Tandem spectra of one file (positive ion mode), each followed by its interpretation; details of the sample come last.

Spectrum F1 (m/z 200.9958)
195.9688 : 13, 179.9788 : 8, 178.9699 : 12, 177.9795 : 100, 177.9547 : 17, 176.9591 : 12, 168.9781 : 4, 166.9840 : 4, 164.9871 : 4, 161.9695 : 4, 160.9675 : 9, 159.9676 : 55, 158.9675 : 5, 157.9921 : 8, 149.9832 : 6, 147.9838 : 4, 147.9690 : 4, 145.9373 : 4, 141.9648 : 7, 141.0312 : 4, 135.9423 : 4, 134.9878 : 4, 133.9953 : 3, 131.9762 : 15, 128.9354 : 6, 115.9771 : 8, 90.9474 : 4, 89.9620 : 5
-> Reads as inorganic or metal-containing ion. This scan alone may not settle the call. Confidence 0.78. Observed at 547 s.

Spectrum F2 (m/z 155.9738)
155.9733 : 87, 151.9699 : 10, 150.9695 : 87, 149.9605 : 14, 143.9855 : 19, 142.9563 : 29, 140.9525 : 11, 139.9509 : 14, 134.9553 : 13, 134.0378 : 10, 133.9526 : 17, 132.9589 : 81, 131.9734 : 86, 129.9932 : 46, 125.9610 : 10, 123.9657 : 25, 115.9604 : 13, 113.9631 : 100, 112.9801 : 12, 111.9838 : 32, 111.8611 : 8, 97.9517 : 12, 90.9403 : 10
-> Reads as inorganic or metal-containing ion. Confidence 0.80. Observed at 546 s.

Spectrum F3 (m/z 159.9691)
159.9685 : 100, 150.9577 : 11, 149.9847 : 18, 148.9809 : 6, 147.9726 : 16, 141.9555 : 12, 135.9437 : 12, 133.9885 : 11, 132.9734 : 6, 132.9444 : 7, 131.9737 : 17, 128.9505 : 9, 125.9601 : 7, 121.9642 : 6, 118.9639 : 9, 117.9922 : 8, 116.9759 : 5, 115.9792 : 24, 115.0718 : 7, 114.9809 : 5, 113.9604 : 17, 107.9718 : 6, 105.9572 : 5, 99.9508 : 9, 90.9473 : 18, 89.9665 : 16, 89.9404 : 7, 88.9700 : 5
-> Mass differences fit CO to 131.9737, CO2 to 115.9792. Observed at 478 s.

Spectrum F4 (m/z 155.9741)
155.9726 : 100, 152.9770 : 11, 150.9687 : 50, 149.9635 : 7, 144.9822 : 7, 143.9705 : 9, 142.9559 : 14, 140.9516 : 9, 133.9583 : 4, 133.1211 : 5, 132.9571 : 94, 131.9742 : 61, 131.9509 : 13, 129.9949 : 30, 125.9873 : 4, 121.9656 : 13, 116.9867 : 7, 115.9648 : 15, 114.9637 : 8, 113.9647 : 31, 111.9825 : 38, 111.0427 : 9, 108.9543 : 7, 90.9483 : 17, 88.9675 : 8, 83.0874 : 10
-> Reads as inorganic or metal-containing ion. Confidence 0.80. Observed at 501 s.

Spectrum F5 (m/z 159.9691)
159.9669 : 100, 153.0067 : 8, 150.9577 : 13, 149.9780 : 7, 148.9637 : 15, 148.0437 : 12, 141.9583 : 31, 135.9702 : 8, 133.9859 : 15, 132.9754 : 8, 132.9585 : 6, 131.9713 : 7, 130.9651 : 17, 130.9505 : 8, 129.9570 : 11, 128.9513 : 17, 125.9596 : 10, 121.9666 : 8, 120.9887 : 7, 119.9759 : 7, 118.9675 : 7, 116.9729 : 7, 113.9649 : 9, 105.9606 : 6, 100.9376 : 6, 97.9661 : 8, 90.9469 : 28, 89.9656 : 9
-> Mass differences fit H2O to 141.9583, HCN to 132.9585, CH2O to 129.9570. Observed at 445 s.

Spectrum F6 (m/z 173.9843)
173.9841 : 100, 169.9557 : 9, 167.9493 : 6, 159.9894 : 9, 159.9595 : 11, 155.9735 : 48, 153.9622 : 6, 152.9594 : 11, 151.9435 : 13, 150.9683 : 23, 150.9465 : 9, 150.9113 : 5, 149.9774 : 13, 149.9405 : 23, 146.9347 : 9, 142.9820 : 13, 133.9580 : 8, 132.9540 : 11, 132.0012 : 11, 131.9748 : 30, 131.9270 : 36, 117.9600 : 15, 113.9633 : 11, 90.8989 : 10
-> Mass differences fit H2O to 155.9735, C2H4O2 to 113.9633. Observed at 462 s.

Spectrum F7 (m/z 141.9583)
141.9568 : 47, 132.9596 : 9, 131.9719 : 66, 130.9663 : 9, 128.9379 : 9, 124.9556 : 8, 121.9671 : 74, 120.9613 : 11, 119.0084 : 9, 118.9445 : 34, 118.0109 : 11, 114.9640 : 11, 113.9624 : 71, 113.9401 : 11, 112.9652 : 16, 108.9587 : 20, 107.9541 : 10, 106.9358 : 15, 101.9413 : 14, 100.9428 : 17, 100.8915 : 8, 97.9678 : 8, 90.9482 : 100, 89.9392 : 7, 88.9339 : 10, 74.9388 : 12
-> Reads as inorganic or metal-containing ion. This scan alone may not settle the call. Confidence 0.78. Observed at 408 s.

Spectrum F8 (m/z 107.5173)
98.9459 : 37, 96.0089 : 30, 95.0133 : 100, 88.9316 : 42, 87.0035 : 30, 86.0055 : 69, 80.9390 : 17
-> Unknown. Observed at 557 s.

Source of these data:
Instrument: maXis 4G
Study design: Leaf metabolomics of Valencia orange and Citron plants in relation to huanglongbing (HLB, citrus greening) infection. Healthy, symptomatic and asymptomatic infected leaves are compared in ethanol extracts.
Run type: blank
Project: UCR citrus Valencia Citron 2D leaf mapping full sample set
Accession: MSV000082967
